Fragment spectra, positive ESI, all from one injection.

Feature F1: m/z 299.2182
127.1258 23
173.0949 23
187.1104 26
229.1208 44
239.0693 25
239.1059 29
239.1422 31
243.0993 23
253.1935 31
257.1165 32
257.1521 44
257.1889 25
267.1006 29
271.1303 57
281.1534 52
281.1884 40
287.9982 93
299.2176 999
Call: Formula: undetermined. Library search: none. Observed at 9.0 min.

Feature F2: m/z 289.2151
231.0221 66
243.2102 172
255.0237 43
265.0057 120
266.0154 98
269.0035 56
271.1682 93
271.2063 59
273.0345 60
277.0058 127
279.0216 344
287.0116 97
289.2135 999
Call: Ion formula C19H29O2+; adduct and structure open. A better scan would help confirm this. Observed at 9.1 min.

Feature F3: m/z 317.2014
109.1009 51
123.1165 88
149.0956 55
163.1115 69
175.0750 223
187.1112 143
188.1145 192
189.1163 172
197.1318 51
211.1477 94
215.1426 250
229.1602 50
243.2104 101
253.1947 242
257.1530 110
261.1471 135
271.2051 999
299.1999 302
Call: Small ions: 123.1165 C9H15+, 109.1009 C8H13+. Formula: undetermined. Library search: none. Observed at 9.2 min.

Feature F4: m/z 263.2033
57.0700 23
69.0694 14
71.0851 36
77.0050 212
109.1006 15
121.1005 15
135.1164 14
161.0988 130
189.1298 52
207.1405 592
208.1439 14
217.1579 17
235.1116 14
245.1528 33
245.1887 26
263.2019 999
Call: Neutral losses: C4H8 to 207.1405. Small ions: 71.0851 C5H11+. Tentative formulas, best first: C14H31O2S+ (score 0.32, explains 74%). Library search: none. Observed at 9.3 min.

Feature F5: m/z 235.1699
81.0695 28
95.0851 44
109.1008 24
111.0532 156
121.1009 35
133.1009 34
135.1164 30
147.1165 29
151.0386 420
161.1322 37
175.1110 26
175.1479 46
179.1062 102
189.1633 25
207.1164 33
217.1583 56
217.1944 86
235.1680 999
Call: Neutral losses: H2O to 217.1583, C4H8 to 179.1062, C2H4O2 to 175.1479. Small ions: 161.1322 C12H17+, 147.1165 C11H15+, 135.1164 C10H15+, 133.1009 C10H13+, 121.1009 C9H13+, 109.1008 C8H13+, 95.0851 C7H11+, 81.0695 C6H9+. Formula: undetermined. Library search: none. Observed at 9.4 min.

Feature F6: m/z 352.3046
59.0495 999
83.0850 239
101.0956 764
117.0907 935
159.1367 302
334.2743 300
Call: Ion formula probably C18H42NO5+. This ion alone may not settle the call. Observed at 9.7 min.
Annotated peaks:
159.1367 C9H19O2+
117.0907 C6H13O2+
101.0956 C6H13O+
83.0850 C6H11+
59.0495 C3H7O+

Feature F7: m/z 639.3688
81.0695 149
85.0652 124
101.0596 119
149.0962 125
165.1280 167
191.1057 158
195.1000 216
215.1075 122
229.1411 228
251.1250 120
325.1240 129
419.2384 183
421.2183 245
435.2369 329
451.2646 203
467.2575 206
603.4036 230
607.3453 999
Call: Ion formula C32H56NaO11+; adduct and structure open. A better scan would help confirm this. Observed at 9.7 min.

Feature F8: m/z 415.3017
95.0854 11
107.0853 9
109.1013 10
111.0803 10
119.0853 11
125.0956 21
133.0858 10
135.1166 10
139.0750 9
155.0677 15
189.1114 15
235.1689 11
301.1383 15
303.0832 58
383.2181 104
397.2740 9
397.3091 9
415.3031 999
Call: Ion formula C21H44NaO6+; adduct and structure open. This ion alone may not settle the call. Observed at 9.8 min.

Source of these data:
Source given for the study: environmental samples
Mass spectrometer: LTQ Orbitrap Elite
Study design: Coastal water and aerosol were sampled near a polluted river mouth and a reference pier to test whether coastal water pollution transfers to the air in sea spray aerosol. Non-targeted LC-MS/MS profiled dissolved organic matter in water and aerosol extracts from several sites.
Sample metadata: site: Imperial Beach; latitude and longitude as deposited: 32.58 N, 117.13 W; material: aerosol; method: LC-MS/MS positive mode, LTQ Orbitrap Elite; setting: coastal air
Data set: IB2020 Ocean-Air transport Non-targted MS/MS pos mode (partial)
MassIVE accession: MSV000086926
